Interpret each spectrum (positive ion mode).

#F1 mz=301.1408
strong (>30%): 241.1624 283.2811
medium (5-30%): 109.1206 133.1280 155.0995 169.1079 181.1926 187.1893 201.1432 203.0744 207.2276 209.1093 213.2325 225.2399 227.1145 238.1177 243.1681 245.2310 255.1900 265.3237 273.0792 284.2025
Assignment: Tentative composition C16H22NaO4+. A better scan would help confirm this. Some main peaks are unassigned, so the spectrum may be mixed. It comes off at 662 s.

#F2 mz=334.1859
strong (>30%): 97.0648 [C6H9O+] 119.0858 [C9H11+] 169.0860 [C9H13O3+] 316.1919 317.2851
medium (5-30%): 95.0852 [C7H11+] 99.0441 [C5H7O2+] 101.0596 [C5H9O2+] 109.1011 [C8H13+] 113.0598 [C6H9O2+] 115.0757 [C6H11O2+] 120.0890 123.0807 [C8H11O+] 123.1168 [C9H15+] 135.1169 [C10H15+] 137.1326 [C10H17+] 215.1285 [C11H19O4+] 241.2720 274.1407 274.1803 299.2759 316.2313
Assignment: Tentative composition C15H28NO7+. A better scan would help confirm this. It comes off at 665 s.

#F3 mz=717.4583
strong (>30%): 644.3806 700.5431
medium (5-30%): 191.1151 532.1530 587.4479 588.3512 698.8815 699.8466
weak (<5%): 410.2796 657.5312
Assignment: Tentative composition C42H61N4O6+. Another ion of the same compound would help confirm this. Some main peaks are unassigned, so the spectrum may be mixed. It comes off at 663 s.

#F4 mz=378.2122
strong (>30%): 95.0851 [C7H11+] 97.0647 [C6H9O+] 99.0440 [C5H7O2+] 101.0597 [C5H9O2+] 113.0599 [C6H9O2+] 115.0752 [C6H11O2+] 123.0807 [C8H11O+] 131.0705 [C6H11O3+] 141.0913 [C8H13O2+] 261.0444 360.2580
medium (5-30%): 98.1184 126.8878 139.0746 [C8H11O2+] 146.9092 157.0893 [C11H11N+•] 196.8377 280.0573 302.0741 358.3827 371.9211
Assignment: Tentative composition C17H32NO8+. The call may need more than this one scan. It comes off at 662 s.

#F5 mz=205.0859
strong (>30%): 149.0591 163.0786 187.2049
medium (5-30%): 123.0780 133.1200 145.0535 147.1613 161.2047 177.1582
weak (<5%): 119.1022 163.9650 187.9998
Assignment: Tentative composition C12H13O3+. Some main peaks are unassigned, so the spectrum may be mixed. It comes off at 667 s.

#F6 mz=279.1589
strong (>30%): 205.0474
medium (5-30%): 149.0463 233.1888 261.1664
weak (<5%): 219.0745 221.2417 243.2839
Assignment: The ion is C16H23O4+. A better scan would help confirm this. Some main peaks are unassigned, so the spectrum may be mixed. It comes off at 661 s.

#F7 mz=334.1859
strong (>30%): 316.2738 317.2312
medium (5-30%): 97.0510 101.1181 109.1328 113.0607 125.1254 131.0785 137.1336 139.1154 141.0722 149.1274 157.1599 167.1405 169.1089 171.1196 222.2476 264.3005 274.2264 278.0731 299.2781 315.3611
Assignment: The ion is C15H28NO7+. A better scan would help confirm this. Some main peaks are unassigned, so the spectrum may be mixed. It comes off at 666 s.

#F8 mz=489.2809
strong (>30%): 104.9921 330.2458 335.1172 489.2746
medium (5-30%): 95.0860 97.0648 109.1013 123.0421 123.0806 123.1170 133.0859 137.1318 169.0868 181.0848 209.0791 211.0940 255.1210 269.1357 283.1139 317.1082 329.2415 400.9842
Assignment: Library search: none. Formula: undetermined. Small ions: 133.0859 C6H13O3+, 123.1170 C9H15+, 123.0806 C8H11O+, 109.1013 C8H13+, 97.0648 C6H9O+, 95.0860 C7H11+. Often a marker: 133.0859 (polyethylene glycol unit); isomers are possible. It comes off at 667 s.

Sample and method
Sample origin: Homo sapiens
MS platform: LTQ Orbitrap Velos
Study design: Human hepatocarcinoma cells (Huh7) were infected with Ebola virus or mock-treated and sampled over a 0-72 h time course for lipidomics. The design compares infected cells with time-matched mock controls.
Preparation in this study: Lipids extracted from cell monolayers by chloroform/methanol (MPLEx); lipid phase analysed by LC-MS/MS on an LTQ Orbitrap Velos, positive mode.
Sample: method: lipidomics LC-MS/MS positive mode, LTQ Orbitrap Velos; time: 0 h; treatment: Ebola virus infection; material: hepatocarcinoma cell line cells; extract: chloroform/methanol lipid phase (MPLEx)
Project: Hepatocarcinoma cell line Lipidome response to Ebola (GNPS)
